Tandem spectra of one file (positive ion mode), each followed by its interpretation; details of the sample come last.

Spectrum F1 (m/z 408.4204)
Dominant (> 50 %) at m/z 284.2921; 326.3423 [C21H44NO+ (loss of C6H10)].
Intermediate (10–50 %) at m/z 206.1054; 327.3444; 408.4172 [C27H54NO+ (precursor)].
Minor (≤ 10 %) at m/z 102.0913 [C5H12NO+]; 116.1053; 138.1319; 161.0888; 165.1147; 216.1130; 220.2111; 257.1960; 282.1548; 282.2349; 285.3014; 328.3418; 334.2791.
ID: Likely formula C27H53NO ([M+H]+, ion C27H54NO+). A better scan would help confirm this. RT 9.6 min.
Candidates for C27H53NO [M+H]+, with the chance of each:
- CCCCCCCCCCCCCCCCCC(=O)N(C(C)C)C1CCCCC1 (in silico): 0.10
- none of these: 0.90

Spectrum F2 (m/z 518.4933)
Dominant (> 50 %) at m/z 206.1912 [C14H24N+].
Intermediate (10–50 %) at m/z 167.9933; 251.0504.
Minor (≤ 10 %) at m/z 108.0870; 120.0862; 129.0653; 143.0878; 162.8792; 167.9766; 206.1638; 234.2227 [C16H28N+]; 361.1960; 391.2203; 398.2040; 436.3945; 502.4883; 516.3550; 516.4601.
ID: Tentatively the lipid Cer 34:2;O2 (C34H65NO3, [M+H-H2O]+). RT 9.7 min.

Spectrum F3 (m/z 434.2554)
Dominant (> 50 %) at m/z 167.9923 [C7H6NS2+]; 434.2546 [C25H40NOS2+ (precursor)].
Intermediate (10–50 %) at m/z 166.9858.
Minor (≤ 10 %) at m/z 134.9707; 136.0160; 149.0234; 169.0027; 169.0395; 169.9467; 169.9714 [C6H4NOS2+]; 169.9931; 181.1212; 193.0995 [C15H13+]; 195.0022; 254.1110; 257.1207; 288.1608; 392.3431.
ID: Ion formula probably C25H40NOS2+. RT 9.8 min.
Candidates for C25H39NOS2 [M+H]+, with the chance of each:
- CCCCCCCCCCCCCCCCCC(=O)Sc1nc2ccccc2s1 (in silico): 0.11
- none of these: 0.89

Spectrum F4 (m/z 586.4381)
Dominant (> 50 %) at m/z 474.3125 [C28H45NO3P+].
Intermediate (10–50 %) at m/z 362.1856 [C20H29NO3P+]; 418.2184; 418.2487 [C24H37NO3P+]; 475.3227; 530.3719 [C32H53NO3P+ (loss of C4H8)].
Minor (≤ 10 %) at m/z 105.0331; 177.0836; 268.1382; 286.1694; 330.9420; 342.2260; 363.1848; 419.2534; 474.2171; 476.3090; 531.3694; 586.4337 [C36H61NO3P+ (precursor)].
ID: Likely formula C36H60NO3P ([M+H]+, ion C36H61NO3P+). Class: Benzene and substituted derivatives. RT 9.8 min.
Candidates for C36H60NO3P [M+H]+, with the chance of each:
- CCCCN(CCCC)P(=O)(Oc1ccc(C(C)(C)C)cc1C(C)(C)C)Oc1ccc(C(C)(C)C)cc1C(C)(C)C (in silico): 0.11
- CC(C)(C)c1cc(C(C)(C)C)c(OP(N)(=O)Oc2c(C(C)(C)C)cc(C(C)(C)C)cc2C(C)(C)C)c(C(C)(C)C)c1 (in silico): 0.03
- none of these: 0.86

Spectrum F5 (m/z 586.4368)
Dominant (> 50 %) at m/z 474.3129 [C28H45NO3P+].
Intermediate (10–50 %) at m/z 362.1864 [C20H29NO3P+]; 418.2484 [C24H37NO3P+]; 475.3140; 530.3760 [C32H53NO3P+ (loss of C4H8)]; 531.3842; 586.4335 [C36H61NO3P+ (precursor)].
Minor (≤ 10 %) at m/z 214.9934; 226.1040; 240.1097; 282.1600; 306.1285; 419.2659; 420.2717; 441.0402; 476.3134; 477.3293; 558.0198.
ID: Likely formula C36H60NO3P ([M+H]+, ion C36H61NO3P+). Class: Benzene and substituted derivatives. RT 9.8 min.
Candidates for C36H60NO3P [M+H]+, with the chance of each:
- CCCCN(CCCC)P(=O)(Oc1ccc(C(C)(C)C)cc1C(C)(C)C)Oc1ccc(C(C)(C)C)cc1C(C)(C)C (in silico): 0.11
- CC(C)(C)c1cc(C(C)(C)C)c(OP(N)(=O)Oc2c(C(C)(C)C)cc(C(C)(C)C)cc2C(C)(C)C)c(C(C)(C)C)c1 (in silico): 0.03
- none of these: 0.86

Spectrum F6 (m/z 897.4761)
Dominant (> 50 %) at m/z 563.2275 [C32H35O9+]; 619.2858 [C36H43O9+].
Intermediate (10–50 %) at m/z 163.1172; 219.1771; 415.1843 [C16H31O12+]; 564.2321; 620.2935; 675.3504 [C40H51O9+]; 676.3536.
Minor (≤ 10 %) at m/z 205.1265; 220.1835; 231.0991; 472.2412; 682.4423; 711.2761 [C41H43O11+]; 729.2891 [C41H45O12+]; 731.4130; 767.3115.
ID: Ion formula probably C53H69O12+. RT 9.8 min.
Candidates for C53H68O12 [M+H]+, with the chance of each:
- CC(C)(C)c1cc(CCC(=O)OCC(COC(=O)CCc2ccc(O)cc2)(COC(=O)CCc2ccc(O)cc2)COC(=O)CCc2cc(C(C)(C)C)c(O)c(C(C)(C)C)c2)ccc1O (in silico): 0.14
- none of these: 0.86

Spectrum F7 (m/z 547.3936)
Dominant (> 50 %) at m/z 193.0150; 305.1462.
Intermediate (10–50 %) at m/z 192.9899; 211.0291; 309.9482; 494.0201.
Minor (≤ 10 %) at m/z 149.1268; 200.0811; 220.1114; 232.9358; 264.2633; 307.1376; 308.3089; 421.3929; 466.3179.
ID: Ion formula C33H55O6+; adduct and structure open. A better scan would help confirm this. Some main peaks are unassigned, so the spectrum may be mixed. RT 9.9 min.

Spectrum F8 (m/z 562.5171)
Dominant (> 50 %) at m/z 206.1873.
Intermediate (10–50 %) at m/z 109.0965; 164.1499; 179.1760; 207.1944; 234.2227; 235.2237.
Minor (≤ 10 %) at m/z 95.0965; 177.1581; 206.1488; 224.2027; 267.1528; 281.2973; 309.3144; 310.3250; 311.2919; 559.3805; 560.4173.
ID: Ion formula probably C36H68NO3+. Some main peaks are unassigned, so the spectrum may be mixed. RT 9.9 min.

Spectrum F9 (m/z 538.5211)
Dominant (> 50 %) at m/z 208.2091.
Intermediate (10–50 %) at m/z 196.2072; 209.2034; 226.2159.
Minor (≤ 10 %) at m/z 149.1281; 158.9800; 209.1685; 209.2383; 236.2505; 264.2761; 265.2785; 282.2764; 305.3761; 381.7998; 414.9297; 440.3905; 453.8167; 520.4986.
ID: Ion formula probably C34H68NO3+. Some main peaks are unassigned, so the spectrum may be mixed. RT 9.9 min.

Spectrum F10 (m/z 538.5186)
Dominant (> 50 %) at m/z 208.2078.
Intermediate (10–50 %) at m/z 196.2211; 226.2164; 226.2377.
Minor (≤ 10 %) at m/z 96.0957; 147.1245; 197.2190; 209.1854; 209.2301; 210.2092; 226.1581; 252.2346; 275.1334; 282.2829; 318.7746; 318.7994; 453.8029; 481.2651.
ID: Ion formula C34H68NO3+; adduct and structure open. RT 10.0 min.

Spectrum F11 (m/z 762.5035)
Dominant (> 50 %) at m/z 164.0100; 621.4744.
Intermediate (10–50 %) at m/z 120.9645; 122.1070; 184.0688; 217.0816; 290.1428; 337.1917; 350.2939; 599.4547; 599.5032; 600.5407; 622.4888 [C35H70NNaO4P+]; 692.5018; 719.4446; 720.4690; 721.3666; 758.6079.
ID: Tentatively the lipid PE 36:4 (C41H74NO8P, [M+Na]+). RT 10.0 min.

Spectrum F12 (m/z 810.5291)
Dominant (> 50 %) at m/z 236.0281 [C5H12NNaO6P+].
Intermediate (10–50 %) at m/z 138.0469; 597.4598.
Minor (≤ 10 %) at m/z 120.9589; 184.0628; 218.0137; 237.0418; 263.2297; 392.2018; 432.2139; 439.2104; 554.3904; 575.4260; 575.4893; 576.4963; 601.5082; 695.4108; 695.4695.
ID: Likely formula C42H78NO10P ([M+Na]+, ion C42H78NNaO10P+). A better scan would help confirm this. RT 10.1 min.
Candidates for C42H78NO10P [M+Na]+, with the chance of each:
- CCCCCC=CCC=CCCCCCCCC(=O)OC(COC(=O)CCCCCCCCCCCCCCC)COP(=O)(O)OCCNC(C)C(=O)O: 0.30
- none of these: 0.70

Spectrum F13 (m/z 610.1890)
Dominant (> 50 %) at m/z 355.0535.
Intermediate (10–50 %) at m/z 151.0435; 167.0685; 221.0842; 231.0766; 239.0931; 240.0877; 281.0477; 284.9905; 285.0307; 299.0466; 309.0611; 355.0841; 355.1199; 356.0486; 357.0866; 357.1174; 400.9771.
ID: Reads as siloxane background ion. A better scan would help confirm this. RT 10.2 min.

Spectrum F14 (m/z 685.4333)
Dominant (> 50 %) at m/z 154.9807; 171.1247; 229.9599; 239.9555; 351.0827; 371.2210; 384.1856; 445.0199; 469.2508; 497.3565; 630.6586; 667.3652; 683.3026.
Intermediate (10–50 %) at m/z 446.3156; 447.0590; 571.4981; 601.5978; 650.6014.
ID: Ion formula C42H63NaO4P+; adduct and structure open. Another ion of the same compound would help confirm this. RT 10.3 min.

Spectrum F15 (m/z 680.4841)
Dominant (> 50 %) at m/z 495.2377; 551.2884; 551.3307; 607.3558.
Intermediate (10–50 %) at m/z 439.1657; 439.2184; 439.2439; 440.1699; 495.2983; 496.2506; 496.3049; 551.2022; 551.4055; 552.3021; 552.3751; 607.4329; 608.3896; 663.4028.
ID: Ion formula probably C42H67NO4P+. A better scan would help confirm this. Some main peaks are unassigned, so the spectrum may be mixed. RT 10.4 min.

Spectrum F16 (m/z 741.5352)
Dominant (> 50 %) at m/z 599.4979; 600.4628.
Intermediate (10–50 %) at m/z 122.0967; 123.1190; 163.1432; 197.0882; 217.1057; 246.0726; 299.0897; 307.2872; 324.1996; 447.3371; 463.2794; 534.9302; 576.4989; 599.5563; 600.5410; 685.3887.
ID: Low-mass fragments fit 163.1432 C7H19N2O2+, 122.0967 C8H12N+. No formula scored well. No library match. RT 10.4 min.

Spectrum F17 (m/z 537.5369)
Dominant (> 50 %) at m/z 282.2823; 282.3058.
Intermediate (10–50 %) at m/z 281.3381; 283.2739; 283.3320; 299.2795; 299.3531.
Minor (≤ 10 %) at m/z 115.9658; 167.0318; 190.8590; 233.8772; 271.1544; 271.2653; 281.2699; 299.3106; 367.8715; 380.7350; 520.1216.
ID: Ion formula C34H69N2O2+; adduct and structure open. A better scan would help confirm this. RT 10.5 min.

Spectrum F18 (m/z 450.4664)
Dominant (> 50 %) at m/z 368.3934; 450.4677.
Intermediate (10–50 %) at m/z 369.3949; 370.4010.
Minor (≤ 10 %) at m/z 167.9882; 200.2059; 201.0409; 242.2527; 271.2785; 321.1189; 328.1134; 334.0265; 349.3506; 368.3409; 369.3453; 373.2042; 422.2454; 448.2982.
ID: Ion formula probably C30H60NO+. A better scan would help confirm this. RT 10.6 min.

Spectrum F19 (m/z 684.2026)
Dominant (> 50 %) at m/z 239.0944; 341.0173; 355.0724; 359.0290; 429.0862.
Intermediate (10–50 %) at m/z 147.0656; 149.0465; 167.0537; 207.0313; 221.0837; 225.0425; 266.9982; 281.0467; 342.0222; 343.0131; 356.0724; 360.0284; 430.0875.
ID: Reads as siloxane background ion. A better scan would help confirm this. RT 10.8 min.

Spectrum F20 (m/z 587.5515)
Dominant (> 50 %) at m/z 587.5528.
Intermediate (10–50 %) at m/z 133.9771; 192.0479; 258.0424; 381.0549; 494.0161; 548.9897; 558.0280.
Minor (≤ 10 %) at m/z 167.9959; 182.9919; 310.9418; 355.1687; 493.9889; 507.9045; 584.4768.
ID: Ion formula probably C36H72N2NaO2+. Another ion of the same compound would help confirm this. RT 11.4 min.

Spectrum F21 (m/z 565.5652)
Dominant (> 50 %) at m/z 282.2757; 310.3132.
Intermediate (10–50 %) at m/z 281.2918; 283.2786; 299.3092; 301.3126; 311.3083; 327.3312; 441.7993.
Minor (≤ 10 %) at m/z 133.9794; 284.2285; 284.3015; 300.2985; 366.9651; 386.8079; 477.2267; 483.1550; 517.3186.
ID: Ion formula C36H73N2O2+; adduct and structure open. A better scan would help confirm this. Some main peaks are unassigned, so the spectrum may be mixed. RT 11.5 min.

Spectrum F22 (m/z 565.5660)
Dominant (> 50 %) at m/z 282.2784 [C18H36NO+]; 310.3123 [C20H40NO+].
Intermediate (10–50 %) at m/z 283.2810; 299.3066 [C18H39N2O+]; 309.3229; 310.2636; 311.3123; 327.3359 [C20H43N2O+].
Minor (≤ 10 %) at m/z 266.2852 [C18H36N+]; 281.2995; 282.2312; 302.9523; 312.3204; 403.8241; 442.8500; 483.9712; 563.3573; 563.3834.
ID: Likely N-[2-(hexadecanoylamino)ethyl]octadecanamide, CCCCCCCCCCCCCCCCCC(=O)NCCNC(=O)CCCCCCCCCCCCCCC or a close isomer (C36H72N2O2, [M+H]+). RT 11.5 min.
Candidates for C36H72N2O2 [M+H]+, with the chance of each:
- N-[2-(hexadecanoylamino)ethyl]octadecanamide, CCCCCCCCCCCCCCCCCC(=O)NCCNC(=O)CCCCCCCCCCCCCCC: 0.72
- none of these: 0.28

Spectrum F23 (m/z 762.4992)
Dominant (> 50 %) at m/z 164.0134; 621.4926; 705.5005.
Intermediate (10–50 %) at m/z 124.9991; 165.0203; 184.0723; 256.8675; 327.0742; 453.2044; 579.3497; 599.5070 [C39H67O4+]; 599.5829; 622.4976; 706.4995; 728.4823; 738.6155; 758.4823.
Minor (≤ 10 %) at m/z 238.1683.
ID: Tentatively the lipid PE 36:4 (C41H74NO8P, [M+Na]+). A better scan would help confirm this. RT 12.0 min.

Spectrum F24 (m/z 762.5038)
Dominant (> 50 %) at m/z 164.0072 [C2H8NNaO4P+]; 184.0735; 621.4832 [C39H66NaO4+]; 762.4987 [C41H74NNaO8P+ (precursor)].
Intermediate (10–50 %) at m/z 120.9663; 185.0756; 506.2588; 575.5056; 576.5005; 577.5078; 599.4984; 600.4962; 622.4842; 623.4847; 639.4894 [C39H69NaO3P+]; 705.4888 [C41H70O7P+ (loss of H4NNaO)]; 719.4476; 760.5741.
ID: Ion formula probably C41H74NNaO8P+. Class: Glycerophospholipids. RT 12.2 min.

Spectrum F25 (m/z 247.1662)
Dominant (> 50 %) at m/z 124.0870 [C6H10N3+].
Intermediate (10–50 %) at m/z 107.0607 [C6H7N2+]; 125.0950; 148.0873 [C8H10N3+ (loss of C4H9N3)].
Minor (≤ 10 %) at m/z 118.0529; 123.0955; 133.1001; 136.0595; 146.0722 [C8H8N3+]; 147.0686; 158.0795; 164.1001; 172.1189; 189.1303; 203.0623; 205.1776; 212.1440; 231.1259.
ID: Ion formula C12H19N6+; adduct and structure open. A better scan would help confirm this. RT 12.3 min.

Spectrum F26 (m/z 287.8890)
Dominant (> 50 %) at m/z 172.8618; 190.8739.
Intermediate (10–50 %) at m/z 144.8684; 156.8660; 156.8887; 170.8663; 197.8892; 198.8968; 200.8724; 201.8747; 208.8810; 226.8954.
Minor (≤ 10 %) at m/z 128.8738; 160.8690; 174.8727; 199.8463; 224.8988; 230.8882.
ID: Ion formula probably C4H5Cl2KNO5S+. A better scan would help confirm this. RT 12.5 min.

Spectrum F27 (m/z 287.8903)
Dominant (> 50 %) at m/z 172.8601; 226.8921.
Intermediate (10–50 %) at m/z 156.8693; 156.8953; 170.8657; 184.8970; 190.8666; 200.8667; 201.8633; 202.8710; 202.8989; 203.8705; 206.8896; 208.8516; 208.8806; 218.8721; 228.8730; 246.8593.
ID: Ion formula probably C4H5Cl2KNO5S+. A better scan would help confirm this. Some main peaks are unassigned, so the spectrum may be mixed. RT 12.5 min.

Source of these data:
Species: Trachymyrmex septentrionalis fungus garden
Acquired on: maXis
Method: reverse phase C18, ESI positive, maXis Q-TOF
Extract: dichloromethane-methanol 2:1
Latitude and longitude as deposited: 33.08 N, 81.77 W
Material: fungus garden
Data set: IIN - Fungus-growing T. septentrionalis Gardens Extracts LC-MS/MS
